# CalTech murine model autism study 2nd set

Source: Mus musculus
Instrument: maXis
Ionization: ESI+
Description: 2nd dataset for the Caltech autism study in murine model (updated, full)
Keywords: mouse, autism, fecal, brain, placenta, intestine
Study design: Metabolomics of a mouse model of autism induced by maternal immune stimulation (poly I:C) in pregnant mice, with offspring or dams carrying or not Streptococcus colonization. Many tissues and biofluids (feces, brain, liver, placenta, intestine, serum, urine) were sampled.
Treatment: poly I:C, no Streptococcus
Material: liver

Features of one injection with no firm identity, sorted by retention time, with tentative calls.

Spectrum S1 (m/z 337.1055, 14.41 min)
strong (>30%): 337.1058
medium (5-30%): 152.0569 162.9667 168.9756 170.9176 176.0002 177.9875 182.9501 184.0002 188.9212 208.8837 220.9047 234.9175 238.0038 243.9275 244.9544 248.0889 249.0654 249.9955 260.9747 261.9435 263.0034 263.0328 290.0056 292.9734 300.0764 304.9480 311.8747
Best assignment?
Best ion formula, uncertain: C18H18NaO5+. A better scan would help confirm this.

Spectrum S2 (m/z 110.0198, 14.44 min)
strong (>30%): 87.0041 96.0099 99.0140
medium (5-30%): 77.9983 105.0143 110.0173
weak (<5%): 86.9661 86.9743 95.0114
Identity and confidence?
Likely magnesium adduct ion: MgC2H7O2Na+. (p = 0.81)

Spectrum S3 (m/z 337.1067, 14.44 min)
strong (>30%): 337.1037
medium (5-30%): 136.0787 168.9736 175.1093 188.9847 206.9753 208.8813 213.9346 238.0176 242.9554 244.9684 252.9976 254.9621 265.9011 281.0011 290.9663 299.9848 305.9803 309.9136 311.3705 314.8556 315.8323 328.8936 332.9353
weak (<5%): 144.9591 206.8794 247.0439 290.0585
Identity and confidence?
Best ion formula, uncertain: C18H18NaO5+. A better scan would help confirm this.

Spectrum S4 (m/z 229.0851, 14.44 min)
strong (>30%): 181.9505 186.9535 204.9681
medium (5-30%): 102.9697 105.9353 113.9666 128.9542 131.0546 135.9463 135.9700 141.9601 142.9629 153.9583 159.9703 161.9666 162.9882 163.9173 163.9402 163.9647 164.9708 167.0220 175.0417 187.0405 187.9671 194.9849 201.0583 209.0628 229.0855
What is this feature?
Best ion formula, uncertain: C14H13O3+. A better scan would help confirm this. Much of the strong signal is not assigned to this ion.

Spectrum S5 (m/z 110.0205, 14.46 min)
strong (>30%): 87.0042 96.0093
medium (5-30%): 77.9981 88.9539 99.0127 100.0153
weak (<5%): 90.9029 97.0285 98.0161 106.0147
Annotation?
Likely magnesium adduct ion: MgC2H4N3O+. A better scan would help confirm this. (p = 0.90)

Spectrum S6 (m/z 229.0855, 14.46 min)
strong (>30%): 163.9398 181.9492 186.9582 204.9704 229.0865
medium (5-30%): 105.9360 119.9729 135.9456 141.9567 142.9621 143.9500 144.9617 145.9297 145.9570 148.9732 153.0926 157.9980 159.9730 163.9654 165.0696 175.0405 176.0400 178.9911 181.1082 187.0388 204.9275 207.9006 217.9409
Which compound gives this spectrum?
Best ion formula, uncertain: C14H13O3+. A better scan would help confirm this. Much of the strong signal is not assigned to this ion.

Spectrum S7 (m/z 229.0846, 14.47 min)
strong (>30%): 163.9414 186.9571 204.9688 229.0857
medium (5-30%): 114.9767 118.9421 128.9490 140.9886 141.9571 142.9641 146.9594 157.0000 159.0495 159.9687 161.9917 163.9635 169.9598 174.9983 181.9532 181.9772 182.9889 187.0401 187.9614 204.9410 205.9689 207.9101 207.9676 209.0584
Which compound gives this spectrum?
Best ion formula, uncertain: C14H13O3+. A better scan would help confirm this. Much of the strong signal is not assigned to this ion.

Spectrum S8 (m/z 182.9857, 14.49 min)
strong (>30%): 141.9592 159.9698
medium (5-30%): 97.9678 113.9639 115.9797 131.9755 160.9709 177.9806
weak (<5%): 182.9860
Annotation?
Likely inorganic or metal-containing ion. (p = 0.80)

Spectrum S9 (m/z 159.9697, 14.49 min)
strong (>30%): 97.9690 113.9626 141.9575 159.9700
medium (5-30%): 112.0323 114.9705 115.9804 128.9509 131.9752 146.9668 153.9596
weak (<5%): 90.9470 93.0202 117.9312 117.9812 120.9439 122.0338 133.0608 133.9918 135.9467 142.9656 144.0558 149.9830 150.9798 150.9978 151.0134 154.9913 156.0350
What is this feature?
Likely inorganic or metal-containing ion. (p = 0.80)

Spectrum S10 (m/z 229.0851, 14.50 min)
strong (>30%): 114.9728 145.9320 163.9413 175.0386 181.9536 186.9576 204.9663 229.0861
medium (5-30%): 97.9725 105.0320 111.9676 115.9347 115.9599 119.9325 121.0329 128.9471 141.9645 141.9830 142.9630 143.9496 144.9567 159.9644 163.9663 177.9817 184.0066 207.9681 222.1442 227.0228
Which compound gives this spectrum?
Best ion formula, uncertain: C14H13O3+. A better scan would help confirm this. Much of the strong signal is not assigned to this ion.

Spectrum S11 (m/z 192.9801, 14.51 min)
strong (>30%): 148.9891 164.9852 [C4H5O5S+ (loss of CO)] 192.9808 [precursor]
medium (5-30%): 115.9559 [C3O3S+•] 116.9640 [C3HO3S+ (loss of C2H4O3)] 123.9637 134.9781 146.9773 151.9759 160.9580 164.9529 165.9874 174.9777
weak (<5%): 84.9492 90.9475 107.9532 112.9704 134.9630 144.9461 152.9780 162.9460 178.9620 182.8207 182.9931
Which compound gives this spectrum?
Best ion formula, uncertain: C5H5O6S+. A better scan would help confirm this. (p = 0.80)

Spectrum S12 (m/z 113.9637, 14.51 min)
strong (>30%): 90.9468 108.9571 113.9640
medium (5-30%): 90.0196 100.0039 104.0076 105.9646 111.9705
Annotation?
Likely inorganic or metal-containing ion. (p = 0.80)

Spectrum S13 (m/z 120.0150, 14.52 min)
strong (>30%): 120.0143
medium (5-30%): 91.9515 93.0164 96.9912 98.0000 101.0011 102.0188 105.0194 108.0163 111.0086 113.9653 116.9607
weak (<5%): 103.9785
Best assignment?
Formula: undetermined. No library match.

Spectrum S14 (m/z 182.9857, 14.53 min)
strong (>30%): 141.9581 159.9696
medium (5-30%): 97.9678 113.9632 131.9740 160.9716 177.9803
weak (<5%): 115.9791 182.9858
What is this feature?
Likely inorganic or metal-containing ion. (p = 0.80)

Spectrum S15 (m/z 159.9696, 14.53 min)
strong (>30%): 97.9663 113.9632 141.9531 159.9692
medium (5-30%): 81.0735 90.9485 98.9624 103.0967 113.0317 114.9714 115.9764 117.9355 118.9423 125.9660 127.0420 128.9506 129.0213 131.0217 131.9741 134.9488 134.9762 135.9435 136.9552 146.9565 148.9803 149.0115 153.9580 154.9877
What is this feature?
Likely inorganic or metal-containing ion. A better scan would help confirm this. (p = 0.78)

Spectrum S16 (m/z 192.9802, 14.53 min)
strong (>30%): 164.9859 [C4H5O5S+ (loss of CO)] 192.9808 [precursor]
medium (5-30%): 84.9605 113.9679 116.9643 [C3HO3S+ (loss of C2H4O3)] 133.9666 145.9667 [C4H2O4S+•] 146.9765 148.9897 [C4H5O4S+ (loss of CO2)] 156.0387 163.9864 165.9857
weak (<5%): 115.9511 118.9212 118.9442 134.9570 134.9794 135.0445 147.9489 149.9977 150.9638 151.0361 151.9813 152.9822 160.9524 162.9690 [C4H3O5S+ (loss of CH2O)] 166.0872 169.0427
What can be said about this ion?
Best ion formula, uncertain: C5H5O6S+. (p = 0.57)

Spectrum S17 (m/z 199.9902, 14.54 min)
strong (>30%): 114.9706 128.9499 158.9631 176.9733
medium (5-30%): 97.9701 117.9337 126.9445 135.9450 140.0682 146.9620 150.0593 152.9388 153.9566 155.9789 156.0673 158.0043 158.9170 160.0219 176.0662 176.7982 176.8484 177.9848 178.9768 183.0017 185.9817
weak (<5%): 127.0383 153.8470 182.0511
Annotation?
Likely inorganic or metal-containing ion. (p = 0.80)

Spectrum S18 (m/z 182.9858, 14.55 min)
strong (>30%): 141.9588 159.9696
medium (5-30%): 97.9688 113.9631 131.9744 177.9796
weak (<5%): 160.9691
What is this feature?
Likely inorganic or metal-containing ion. (p = 0.80)

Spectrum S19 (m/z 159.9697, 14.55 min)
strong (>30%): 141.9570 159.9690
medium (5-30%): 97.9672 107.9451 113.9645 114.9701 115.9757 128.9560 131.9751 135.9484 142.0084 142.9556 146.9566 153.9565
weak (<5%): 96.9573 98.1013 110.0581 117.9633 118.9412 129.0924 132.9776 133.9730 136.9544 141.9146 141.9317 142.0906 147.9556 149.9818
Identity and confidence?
Best ion formula, uncertain: C4H2NO4S+. A better scan would help confirm this.
